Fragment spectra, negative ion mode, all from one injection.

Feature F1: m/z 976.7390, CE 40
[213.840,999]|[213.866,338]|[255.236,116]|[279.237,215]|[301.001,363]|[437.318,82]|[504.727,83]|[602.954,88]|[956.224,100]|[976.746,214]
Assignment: Best ion formula, uncertain: C57H103NO9P-. This scan alone may not settle the call. Much of the strong signal is not assigned to this ion. tR 7.4 min.

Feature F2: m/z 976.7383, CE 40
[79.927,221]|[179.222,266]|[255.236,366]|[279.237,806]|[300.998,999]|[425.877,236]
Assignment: Best ion formula, uncertain: C57H103NO9P-. This scan alone may not settle the call. Much of the strong signal is not assigned to this ion. tR 7.4 min.

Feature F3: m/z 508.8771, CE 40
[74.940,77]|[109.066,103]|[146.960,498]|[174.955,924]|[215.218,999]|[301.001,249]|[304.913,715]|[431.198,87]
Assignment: Reads as inorganic or metal-containing ion. Confidence 0.80. The spectrum may be mixed. tR 7.3 min.

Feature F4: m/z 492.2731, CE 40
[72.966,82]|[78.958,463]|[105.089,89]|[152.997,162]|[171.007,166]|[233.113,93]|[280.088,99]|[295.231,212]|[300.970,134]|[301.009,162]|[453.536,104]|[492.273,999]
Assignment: Best ion formula, uncertain: C23H43NO8P-. The spectrum may be mixed. tR 7.3 min.

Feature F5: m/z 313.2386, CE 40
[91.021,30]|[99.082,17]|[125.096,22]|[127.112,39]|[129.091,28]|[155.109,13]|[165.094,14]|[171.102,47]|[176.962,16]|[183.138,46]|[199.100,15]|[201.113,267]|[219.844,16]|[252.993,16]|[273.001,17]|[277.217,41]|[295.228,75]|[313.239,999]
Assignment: No confident match or formula. tR 7.4 min.

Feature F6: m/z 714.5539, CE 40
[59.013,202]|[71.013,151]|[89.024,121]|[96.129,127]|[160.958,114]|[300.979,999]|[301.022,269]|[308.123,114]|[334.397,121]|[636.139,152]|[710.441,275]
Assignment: Best ion formula, uncertain: C40H76NO9-. This scan alone may not settle the call. Much of the strong signal is not assigned to this ion. tR 7.4 min.

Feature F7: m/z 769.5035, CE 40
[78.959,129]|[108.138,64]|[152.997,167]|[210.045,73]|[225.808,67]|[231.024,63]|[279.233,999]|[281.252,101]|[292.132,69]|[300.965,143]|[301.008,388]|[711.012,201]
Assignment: Best ion formula, uncertain: C42H74O10P-. tR 7.3 min.

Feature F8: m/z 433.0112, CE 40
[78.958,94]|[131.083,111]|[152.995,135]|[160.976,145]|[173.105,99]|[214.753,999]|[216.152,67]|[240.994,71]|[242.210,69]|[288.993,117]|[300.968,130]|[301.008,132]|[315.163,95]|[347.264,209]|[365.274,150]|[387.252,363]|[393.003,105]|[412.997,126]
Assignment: Not annotated. The spectrum may be mixed. tR 7.3 min.

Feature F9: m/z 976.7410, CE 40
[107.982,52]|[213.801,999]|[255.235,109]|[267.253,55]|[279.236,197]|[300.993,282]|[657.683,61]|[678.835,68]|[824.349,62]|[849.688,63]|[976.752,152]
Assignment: Best ion formula, uncertain: C57H103NO9P-. This scan alone may not settle the call. Much of the strong signal is not assigned to this ion. tR 7.4 min.

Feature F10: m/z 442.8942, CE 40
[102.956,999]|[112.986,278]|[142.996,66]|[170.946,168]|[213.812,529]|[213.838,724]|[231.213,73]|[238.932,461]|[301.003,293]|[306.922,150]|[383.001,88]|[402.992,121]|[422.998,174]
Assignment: Reads as inorganic or metal-containing ion. Confidence 0.80. The spectrum may be mixed. tR 7.3 min.

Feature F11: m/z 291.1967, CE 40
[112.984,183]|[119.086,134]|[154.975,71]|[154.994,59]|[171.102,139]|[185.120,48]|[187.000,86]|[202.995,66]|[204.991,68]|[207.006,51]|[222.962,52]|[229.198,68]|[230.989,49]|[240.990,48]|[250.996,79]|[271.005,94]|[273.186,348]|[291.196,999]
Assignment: C18H27O3-; most likely C18H28O3 as [M-H]-. No structure assigned. tR 7.3 min.

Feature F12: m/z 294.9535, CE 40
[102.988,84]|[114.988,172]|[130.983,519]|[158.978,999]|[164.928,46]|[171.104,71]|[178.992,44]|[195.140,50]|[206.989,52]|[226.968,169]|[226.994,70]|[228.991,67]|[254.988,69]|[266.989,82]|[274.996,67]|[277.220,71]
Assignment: Reads as inorganic or metal-containing ion. This scan alone may not settle the call. Confidence 0.78. The spectrum may be mixed. tR 7.3 min.

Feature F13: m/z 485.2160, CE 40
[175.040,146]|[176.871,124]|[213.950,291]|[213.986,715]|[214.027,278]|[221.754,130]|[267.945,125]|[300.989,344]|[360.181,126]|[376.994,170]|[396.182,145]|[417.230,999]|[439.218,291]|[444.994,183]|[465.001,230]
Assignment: Best ion formula, uncertain: C25H34NaO8-. This ion alone may not settle the call. The spectrum may be mixed. tR 7.4 min.

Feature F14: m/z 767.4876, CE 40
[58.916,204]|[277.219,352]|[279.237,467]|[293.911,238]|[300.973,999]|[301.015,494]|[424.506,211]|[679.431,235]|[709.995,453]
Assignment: Best ion formula, uncertain: C42H72O10P-. tR 7.4 min.

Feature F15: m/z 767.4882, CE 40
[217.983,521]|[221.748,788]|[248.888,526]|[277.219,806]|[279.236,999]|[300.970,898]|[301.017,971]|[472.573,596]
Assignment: Best ion formula, uncertain: C42H72O10P-. Much of the strong signal is not assigned to this ion. tR 7.3 min.

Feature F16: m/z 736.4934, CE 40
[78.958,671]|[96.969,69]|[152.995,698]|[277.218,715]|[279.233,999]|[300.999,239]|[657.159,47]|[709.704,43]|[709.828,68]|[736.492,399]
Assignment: Best ion formula, uncertain: C41H71NO8P-. This scan alone may not settle the call. tR 7.3 min.

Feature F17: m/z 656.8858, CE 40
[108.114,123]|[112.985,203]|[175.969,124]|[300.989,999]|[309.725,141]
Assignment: Reads as inorganic or metal-containing ion. This scan alone may not settle the call. Confidence 0.78. tR 7.3 min.

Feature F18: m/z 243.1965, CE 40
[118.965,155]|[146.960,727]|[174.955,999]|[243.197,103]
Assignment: Reads as inorganic or metal-containing ion. Confidence 0.80. The spectrum may be mixed. tR 7.3 min.

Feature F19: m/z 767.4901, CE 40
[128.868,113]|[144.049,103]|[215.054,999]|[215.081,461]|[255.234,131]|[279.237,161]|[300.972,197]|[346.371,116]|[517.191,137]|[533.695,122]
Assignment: Best ion formula, uncertain: C42H72O10P-. This scan alone may not settle the call. Much of the strong signal is not assigned to this ion. tR 7.3 min.

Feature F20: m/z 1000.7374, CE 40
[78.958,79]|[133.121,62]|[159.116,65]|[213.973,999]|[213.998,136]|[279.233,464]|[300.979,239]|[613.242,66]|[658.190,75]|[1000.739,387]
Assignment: C59H103NO9P-; most likely C59H104NO9P as [M-H]-. No structure assigned. tR 7.4 min.

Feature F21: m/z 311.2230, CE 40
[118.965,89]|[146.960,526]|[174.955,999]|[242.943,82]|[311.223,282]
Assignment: Best ion formula, uncertain: C18H31O4-. This ion alone may not settle the call. Much of the strong signal is not assigned to this ion. The spectrum may be mixed. tR 7.4 min.

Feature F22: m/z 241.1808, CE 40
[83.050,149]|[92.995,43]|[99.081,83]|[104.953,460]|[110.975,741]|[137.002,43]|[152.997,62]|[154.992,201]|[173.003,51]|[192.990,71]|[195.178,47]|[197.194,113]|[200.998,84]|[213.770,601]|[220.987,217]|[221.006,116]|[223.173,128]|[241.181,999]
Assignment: Best ion formula, uncertain: C14H25O3-. The call may need more than this one scan. Much of the strong signal is not assigned to this ion. The spectrum may be mixed. tR 7.3 min.

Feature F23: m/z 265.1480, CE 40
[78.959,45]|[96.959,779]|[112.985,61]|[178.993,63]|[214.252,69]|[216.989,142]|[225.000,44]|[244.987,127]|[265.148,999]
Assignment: Formula candidates: C12H25O4S- 0.26. tR 7.3 min.

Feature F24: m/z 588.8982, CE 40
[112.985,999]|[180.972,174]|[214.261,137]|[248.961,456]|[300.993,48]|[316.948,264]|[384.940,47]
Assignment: Reads as inorganic or metal-containing ion. Confidence 0.80. tR 7.3 min.

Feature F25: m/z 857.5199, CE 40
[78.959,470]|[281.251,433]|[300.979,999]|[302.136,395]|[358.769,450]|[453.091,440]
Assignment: Best ion formula, uncertain: C45H78O13P-. This scan alone may not settle the call. tR 7.4 min.

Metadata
Sample origin: Triticum aestivum
Instrument: Thermo Q Exactive HF-X Orbitrap
Preparation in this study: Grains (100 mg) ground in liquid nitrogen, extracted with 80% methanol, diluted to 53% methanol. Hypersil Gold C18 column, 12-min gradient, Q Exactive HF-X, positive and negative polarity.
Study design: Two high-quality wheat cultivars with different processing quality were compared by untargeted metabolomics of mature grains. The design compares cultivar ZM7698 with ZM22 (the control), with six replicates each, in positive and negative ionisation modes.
Extract: 80% methanol
Material: grain
Method: negative polarity, C18
Strain: Zhoumai 22
Study: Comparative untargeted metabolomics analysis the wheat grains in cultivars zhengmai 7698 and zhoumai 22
